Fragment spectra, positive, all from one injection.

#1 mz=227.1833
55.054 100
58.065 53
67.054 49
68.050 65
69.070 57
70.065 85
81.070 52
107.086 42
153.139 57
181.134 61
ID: The ion is C13H24NO2+. What was isolated is the M+1 isotope of that ion. The spectrum may be mixed. Elutes at 0.8 min. Energy setting: 50.

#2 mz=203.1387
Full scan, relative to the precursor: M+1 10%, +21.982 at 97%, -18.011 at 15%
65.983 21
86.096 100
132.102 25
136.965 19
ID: C9H19N2O3+; most likely C9H18N2O3 as [M+H]+. No structure assigned. Class: Carboxylic acids and derivatives. Elutes at 0.2 min. Energy setting: 50.
Chance of each structure for C9H18N2O3 [M+H]+: Ala-Ile, CCC(C)C(NC(=O)C(C)N)C(=O)O (0.30); Ala-Leu, CC(C)CC(NC(=O)C(C)N)C(=O)O (0.09); something else (0.61)
Peak assignments: 132.102 C6H14NO2+; 86.096 C5H12N+

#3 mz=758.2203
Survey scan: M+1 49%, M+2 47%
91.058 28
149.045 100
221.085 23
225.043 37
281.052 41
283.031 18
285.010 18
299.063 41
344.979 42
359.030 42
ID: By mass alone: 149.045 C5H9O5+. No formula scored well. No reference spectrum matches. Elutes at 0.7 min. Energy setting: 50.

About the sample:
Sample origin: Escherichia coli
Acquired on: Thermo Orbitrap Exploris 240
Run details: strain: clinical isolate; dose: 4x MIC; time: 2 h; material: culture supernatant
Study: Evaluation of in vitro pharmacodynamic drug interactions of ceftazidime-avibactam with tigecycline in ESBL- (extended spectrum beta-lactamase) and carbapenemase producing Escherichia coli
